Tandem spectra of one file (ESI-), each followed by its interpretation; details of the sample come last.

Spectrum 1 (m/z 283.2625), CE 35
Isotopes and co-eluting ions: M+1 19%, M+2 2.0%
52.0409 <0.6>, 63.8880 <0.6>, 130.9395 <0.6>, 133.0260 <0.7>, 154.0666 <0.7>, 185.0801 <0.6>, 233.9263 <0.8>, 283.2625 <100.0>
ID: Ion formula C18H35O2-; adduct and structure open. A better scan would help confirm this. RT 1448 s.

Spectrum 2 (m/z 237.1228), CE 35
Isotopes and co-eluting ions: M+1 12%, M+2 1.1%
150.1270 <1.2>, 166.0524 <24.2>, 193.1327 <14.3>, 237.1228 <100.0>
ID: Ion formula probably C12H17N2O3-. RT 1458 s.

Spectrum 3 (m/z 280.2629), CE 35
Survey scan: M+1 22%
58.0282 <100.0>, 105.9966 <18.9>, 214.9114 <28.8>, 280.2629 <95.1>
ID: Ion formula probably C18H34NO-. RT 1459 s.

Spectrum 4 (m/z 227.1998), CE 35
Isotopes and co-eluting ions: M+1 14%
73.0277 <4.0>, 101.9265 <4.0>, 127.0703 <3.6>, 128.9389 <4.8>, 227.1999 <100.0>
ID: Ion formula probably C14H27O2-. A better scan would help confirm this. RT 1466 s.

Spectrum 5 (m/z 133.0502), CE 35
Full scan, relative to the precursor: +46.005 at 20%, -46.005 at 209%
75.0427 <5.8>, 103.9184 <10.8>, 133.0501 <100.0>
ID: Ion formula probably C5H9O4-. A better scan would help confirm this. RT 1469 s.

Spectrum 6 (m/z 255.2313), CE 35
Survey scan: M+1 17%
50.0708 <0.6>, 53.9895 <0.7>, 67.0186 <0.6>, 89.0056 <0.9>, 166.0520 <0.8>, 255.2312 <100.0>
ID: Ion formula probably C16H31O2-. RT 1473 s.

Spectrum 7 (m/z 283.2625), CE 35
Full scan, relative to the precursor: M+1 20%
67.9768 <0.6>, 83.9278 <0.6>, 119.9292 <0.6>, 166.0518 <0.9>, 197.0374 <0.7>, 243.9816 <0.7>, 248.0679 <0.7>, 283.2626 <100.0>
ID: Ion formula probably C18H35O2-. RT 1473 s.

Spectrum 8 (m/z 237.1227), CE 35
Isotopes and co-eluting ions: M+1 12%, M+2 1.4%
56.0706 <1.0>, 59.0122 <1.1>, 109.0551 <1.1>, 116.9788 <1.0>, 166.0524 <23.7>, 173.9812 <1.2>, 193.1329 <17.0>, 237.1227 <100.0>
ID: Ion formula probably C12H17N2O3-. A better scan would help confirm this. RT 1484 s.

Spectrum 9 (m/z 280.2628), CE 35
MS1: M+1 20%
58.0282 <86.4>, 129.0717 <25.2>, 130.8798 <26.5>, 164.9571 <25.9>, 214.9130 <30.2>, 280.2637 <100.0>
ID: Ion formula probably C18H34NO-. RT 1484 s.

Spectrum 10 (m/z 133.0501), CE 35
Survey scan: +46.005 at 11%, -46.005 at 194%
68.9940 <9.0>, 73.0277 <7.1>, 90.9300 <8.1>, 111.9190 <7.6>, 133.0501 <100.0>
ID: Ion formula probably C5H9O4-. RT 1495 s.

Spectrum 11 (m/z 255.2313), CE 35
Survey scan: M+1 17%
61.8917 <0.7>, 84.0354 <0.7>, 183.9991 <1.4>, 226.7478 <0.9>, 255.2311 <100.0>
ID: Ion formula probably C16H31O2-. RT 1498 s.

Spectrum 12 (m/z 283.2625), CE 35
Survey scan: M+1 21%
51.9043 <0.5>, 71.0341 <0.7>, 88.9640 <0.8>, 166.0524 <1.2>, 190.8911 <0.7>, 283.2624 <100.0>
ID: Ion formula probably C18H35O2-. RT 1499 s.

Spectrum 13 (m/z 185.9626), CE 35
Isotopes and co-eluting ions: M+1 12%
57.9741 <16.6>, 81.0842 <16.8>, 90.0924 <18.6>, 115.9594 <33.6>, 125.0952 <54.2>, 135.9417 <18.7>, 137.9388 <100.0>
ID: Likely inorganic or metal-containing ion. RT 1506 s.

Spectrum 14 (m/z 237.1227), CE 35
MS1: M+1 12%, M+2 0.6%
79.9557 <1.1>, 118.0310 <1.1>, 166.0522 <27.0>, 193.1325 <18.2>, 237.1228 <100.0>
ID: Ion formula probably C12H17N2O3-. A better scan would help confirm this. RT 1509 s.
Peak assignments: 237.1228 C12H17N2O3- precursor | 166.0522 C8H8NO3- loss of C4H9N | 118.0310 C7H4NO- loss of C5H13NO2

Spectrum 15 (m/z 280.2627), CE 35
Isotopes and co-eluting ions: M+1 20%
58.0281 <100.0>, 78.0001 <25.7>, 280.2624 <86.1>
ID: Ion formula probably C18H34NO-. A better scan would help confirm this. Much of the strong signal is not assigned to this ion. RT 1510 s.

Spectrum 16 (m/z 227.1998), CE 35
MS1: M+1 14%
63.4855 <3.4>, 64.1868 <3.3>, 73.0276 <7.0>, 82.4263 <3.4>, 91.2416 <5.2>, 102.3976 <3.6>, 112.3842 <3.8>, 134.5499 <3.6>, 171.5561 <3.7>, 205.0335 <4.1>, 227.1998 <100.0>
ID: Ion formula probably C14H27O2-. A better scan would help confirm this. RT 1517 s.

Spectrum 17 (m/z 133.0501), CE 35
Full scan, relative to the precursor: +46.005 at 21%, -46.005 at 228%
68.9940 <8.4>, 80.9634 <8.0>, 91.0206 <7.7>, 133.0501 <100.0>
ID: Ion formula probably C5H9O4-. A better scan would help confirm this. RT 1520 s.

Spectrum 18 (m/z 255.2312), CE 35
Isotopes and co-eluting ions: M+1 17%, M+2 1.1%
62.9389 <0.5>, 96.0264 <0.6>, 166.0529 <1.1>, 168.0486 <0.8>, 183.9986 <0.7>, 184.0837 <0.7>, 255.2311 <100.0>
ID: Ion formula probably C16H31O2-. RT 1523 s.

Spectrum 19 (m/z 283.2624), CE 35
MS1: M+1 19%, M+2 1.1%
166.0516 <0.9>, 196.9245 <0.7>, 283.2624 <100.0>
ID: Ion formula probably C18H35O2-. A better scan would help confirm this. RT 1524 s.

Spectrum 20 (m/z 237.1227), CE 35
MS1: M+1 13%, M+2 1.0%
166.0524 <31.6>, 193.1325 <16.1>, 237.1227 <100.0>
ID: Ion formula probably C12H17N2O3-. A better scan would help confirm this. RT 1534 s.

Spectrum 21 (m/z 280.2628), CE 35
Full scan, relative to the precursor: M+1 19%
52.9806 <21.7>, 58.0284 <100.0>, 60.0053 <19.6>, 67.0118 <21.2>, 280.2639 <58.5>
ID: C18H34NO-; most likely C18H35NO as [M-H]-. No structure assigned. RT 1538 s.

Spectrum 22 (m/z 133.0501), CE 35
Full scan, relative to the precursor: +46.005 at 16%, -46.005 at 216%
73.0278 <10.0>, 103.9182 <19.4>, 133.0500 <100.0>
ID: Ion formula probably C5H9O4-. RT 1544 s.

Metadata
Sample origin: Mus musculus
Acquired on: Thermo Q Exactive Orbitrap
Preparation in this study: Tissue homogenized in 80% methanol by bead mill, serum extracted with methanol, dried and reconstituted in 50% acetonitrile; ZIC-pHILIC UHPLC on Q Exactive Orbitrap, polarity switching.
Sample: health: normal pregnancy (euglycemic); material: fetal brain; time: embryonic day 10; genotype: wild type dam; treatment: 13C-glucose infusion of dam for 3 hours
Title: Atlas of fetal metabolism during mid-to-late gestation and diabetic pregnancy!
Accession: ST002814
